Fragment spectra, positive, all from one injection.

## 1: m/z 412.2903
SMALL [≤ 10 %]:
85.0281 [C4H5O2+] 101.0956 107.0702 [C4H11O3+] 131.0703 149.0222 205.1067 [C9H17O5+] 228.1199 269.0631 341.1198
LARGE [> 10 %]:
59.0489 [C3H7O+] 87.0437 [C4H7O2+] 89.0593 [C4H9O2+] 103.0751 [C5H11O2+] 119.0698 [C5H11O3+] 129.0544 [C6H9O3+] 175.0964 [C8H15O4+]
ID: Likely formula C19H38O8 ([M+NH4]+, ion C19H42NO8+). This ion alone may not settle the call. Estimated probability 0.75. Eluted at 665 s.

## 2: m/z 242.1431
LARGE [> 10 %]:
186.0807 [C6H12N5S+ from *Nc1nc(NCC)nc(SC)n1] 242.1430 [precursor]
ID: Likely Terbutryn, CCNc1nc(NC(C)(C)C)nc(SC)n1 (C10H19N5S, [M+H]+). Likely class: Triazines. This scan alone may not settle the call. Estimated probability 0.87. Eluted at 666 s.
Possible structures for C10H19N5S [M+H]+ (probability): Terbutryn, CCNc1nc(NC(C)(C)C)nc(SC)n1: 87%; not listed: 13%

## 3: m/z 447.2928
SMALL [≤ 10 %]:
70.0651 87.0438 [C4H7O2+] 99.0074 [C4H3O3+] 115.0388 [C5H7O3+] 151.0754 [C9H11O2+] 152.0791 157.0495 [C7H9O4+] 169.0857 [C9H13O3+] 170.0894 193.0507 198.0843 250.1436 251.1474
LARGE [> 10 %]:
197.0808 [C10H13O4+] 447.2935 [precursor]
ID: Likely PPG (7), CC(O)COC(C)COC(C)COC(C)COC(C)COC(C)COC(C)CO (C21H44O8, [M+Na]+). Likely class: Organooxygen compounds. This ion alone may not settle the call. Estimated probability 0.80. Eluted at 674 s.

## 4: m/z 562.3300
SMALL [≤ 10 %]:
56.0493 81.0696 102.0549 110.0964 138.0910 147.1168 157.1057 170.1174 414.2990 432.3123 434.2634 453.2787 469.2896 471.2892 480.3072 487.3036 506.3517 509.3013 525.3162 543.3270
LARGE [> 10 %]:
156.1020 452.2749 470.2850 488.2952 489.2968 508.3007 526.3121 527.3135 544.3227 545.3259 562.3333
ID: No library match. No confident formula. Fragments with one fitting formula: 156.1020 C8H14NO2+, 147.1168 C11H15+, 138.0910 C8H12NO+, 110.0964 C7H12N+, 102.0549 C4H8NO2+. Eluted at 701 s.

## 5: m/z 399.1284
SMALL [≤ 10 %]:
107.0860 [C8H11+] 145.1013 [C11H13+] 193.0500 [C10H9O4+]
LARGE [> 10 %]:
59.0490 [C3H7O+] 149.0232 [C8H5O3+] 163.0392 [C9H7O3+] 189.0555 [C11H9O3+] 207.0653 [C11H11O4+] 323.1487
ID: Likely formula C18H22O10 ([M+H]+, ion C18H23O10+). This scan alone may not settle the call. Estimated probability 0.88. Eluted at 759 s.

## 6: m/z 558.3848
LARGE [> 10 %]:
59.0490 [C3H7O+] 117.0545 [C5H9O3+] 338.1885
ID: Likely formula C26H52O11 ([M+NH4]+, ion C26H56NO11+). This ion alone may not settle the call. Estimated probability 0.75. Eluted at 811 s.

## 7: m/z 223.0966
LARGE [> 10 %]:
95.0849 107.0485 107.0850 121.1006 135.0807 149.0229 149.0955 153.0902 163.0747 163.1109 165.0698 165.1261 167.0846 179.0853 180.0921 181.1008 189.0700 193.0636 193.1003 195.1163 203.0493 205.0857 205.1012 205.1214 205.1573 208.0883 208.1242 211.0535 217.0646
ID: Likely formula C12H14O4 ([M+H]+, ion C12H15O4+). Eluted at 868 s.

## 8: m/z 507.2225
SMALL [≤ 10 %]:
99.0075 133.0284 [C8H5O2+] 150.0269 185.0809 [C9H13O4+] 194.0529 218.0894 235.0967 [C13H15O4+] 256.0898 279.1227 [C15H19O5+] 324.1521 377.1235 [C19H21O8+]
LARGE [> 10 %]:
69.0697 [C5H9+] 149.0234 [C8H5O3+] 193.0496 [C10H9O4+] 217.0859 [C13H13O3+] 255.0864 [C12H15O6+] 261.1122 [C15H17O4+] 323.1490 [C17H23O6+]
ID: Tentative composition C26H35O10+. Estimated probability 0.75. Eluted at 896 s.

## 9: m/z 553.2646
SMALL [≤ 10 %]:
59.0195 62.9451 74.0172 79.0541 [C6H7+] 86.1158 92.9113 105.0334 [C7H5O+] 117.0173 [C4H5O4+] 145.1009 [C11H13+] 149.1894 157.0480 159.1163 [C12H15+] 173.1318 [C13H17+] 189.0908 [C12H13O2+] 198.9409 207.0671 290.2079 293.1363 305.1577 413.8425 519.0782
LARGE [> 10 %]:
69.0695 [C5H9+] 99.0076 [C4H3O3+] 107.0852 [C8H11+] 112.0754 121.1010 [C9H13+] 149.0233 [C8H5O3+] 167.0338 [C8H7O4+] 170.1171 185.0809 [C9H13O4+] 189.0547 [C11H9O3+] 193.0490 [C10H9O4+] 217.0858 [C13H13O3+] 235.0966 [C13H15O4+] 253.1066 [C13H17O5+] 321.1692 [C18H25O5+]
ID: Tentative composition C28H41O11+. Estimated probability 0.58. Eluted at 1020 s.

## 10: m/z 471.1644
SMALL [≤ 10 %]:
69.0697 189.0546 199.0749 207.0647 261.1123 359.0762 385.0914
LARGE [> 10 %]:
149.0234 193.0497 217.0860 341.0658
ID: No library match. Tentative formulas, best first: C25H27O9+ (96% of fragment height). Top candidate: [M+H]+ of C25H26O9. Assuming C25H27O9+: assigned ions: 385.0914 C20H17O8+, 359.0762 C18H15O8+, 341.0658 C18H13O7+, 261.1123 C15H17O4+, 217.0860 C13H13O3+, 199.0749 C13H11O2+, 193.0497 C10H9O4+, 189.0546 C11H9O3+, 149.0234 C8H5O3+, 69.0697 C5H9+. Eluted at 1031 s.

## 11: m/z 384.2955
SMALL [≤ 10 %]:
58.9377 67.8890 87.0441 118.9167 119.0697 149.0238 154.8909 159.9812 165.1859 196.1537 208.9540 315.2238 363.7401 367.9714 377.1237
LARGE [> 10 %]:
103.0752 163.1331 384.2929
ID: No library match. No confident formula. Fragments with one fitting formula: 163.1331 C8H19O3+, 103.0752 C5H11O2+, 87.0441 C4H7O2+. Eluted at 1032 s.

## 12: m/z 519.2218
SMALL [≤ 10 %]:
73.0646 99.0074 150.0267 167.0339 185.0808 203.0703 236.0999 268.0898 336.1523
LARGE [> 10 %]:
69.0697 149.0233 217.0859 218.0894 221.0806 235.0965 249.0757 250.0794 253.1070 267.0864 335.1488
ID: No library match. Tentative formulas, best first: C21H36N4O9P+ (100% of fragment height). Fragments with one fitting formula: 73.0646 C4H9O+, 69.0697 C5H9+. Eluted at 1034 s.

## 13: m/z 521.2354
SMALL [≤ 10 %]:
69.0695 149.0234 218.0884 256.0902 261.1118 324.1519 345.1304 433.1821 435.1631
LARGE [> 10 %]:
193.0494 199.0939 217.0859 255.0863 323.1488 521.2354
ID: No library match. No confident formula. Fragments with one fitting formula: 69.0695 C5H9+. Eluted at 1039 s.

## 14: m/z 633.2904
SMALL [≤ 10 %]:
99.0072 157.0490 167.0336 235.0963 [C13H15O4+] 253.1072 275.1287 293.1368 355.0818 373.0920 [C19H17O8+] 383.1118 [C21H19O7+] 391.1365 401.1238 [C21H21O8+] 441.1555 489.1721
LARGE [> 10 %]:
69.0696 [C5H9+] 149.0233 [C8H5O3+] 189.0546 [C11H9O3+] 207.0650 [C11H11O4+] 217.0859 [C13H13O3+]
ID: Tentative composition C33H45O12+. Estimated probability 0.58. Eluted at 1078 s.

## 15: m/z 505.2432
SMALL [≤ 10 %]:
99.0075 [C4H3O3+] 149.0595 [C9H9O2+] 167.0339 [C8H7O4+] 185.0811 [C9H13O4+] 199.0755 [C13H11O2+] 321.1694 351.1082 [C17H19O8+]
LARGE [> 10 %]:
69.0697 [C5H9+] 149.0235 [C8H5O3+] 217.0861 [C13H13O3+] 235.0966 [C13H15O4+] 253.1073 [C13H17O5+]
ID: Tentative composition C27H37O9+. Estimated probability 0.64. Eluted at 1081 s.

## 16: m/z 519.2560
SMALL [≤ 10 %]:
69.0697 [C5H9+] 149.0234 [C8H5O3+] 167.0340 [C8H7O4+] 217.0860 [C13H13O3+] 235.0966 254.1106 257.0786 [C13H14NaO4+] 322.1732 434.1865
LARGE [> 10 %]:
199.0943 [C8H16NaO4+] 253.1073 [C13H17O5+] 321.1699 [C18H25O5+] 433.1836 [C21H30NaO8+ (C5H10O lost)] 519.2565 [precursor]
ID: Tentative composition C26H40NaO9+. Estimated probability 0.51. Eluted at 1136 s.

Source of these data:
Source given for the study: environmental samples
Mass spectrometer: Q Exactive
Study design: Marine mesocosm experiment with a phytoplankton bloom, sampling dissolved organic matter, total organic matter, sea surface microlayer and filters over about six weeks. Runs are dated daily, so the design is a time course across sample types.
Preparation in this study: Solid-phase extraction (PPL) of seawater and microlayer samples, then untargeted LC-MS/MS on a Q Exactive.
Extract: solid-phase extraction (PPL)
Material: filter
Setting: seaspray mesocosm
Title: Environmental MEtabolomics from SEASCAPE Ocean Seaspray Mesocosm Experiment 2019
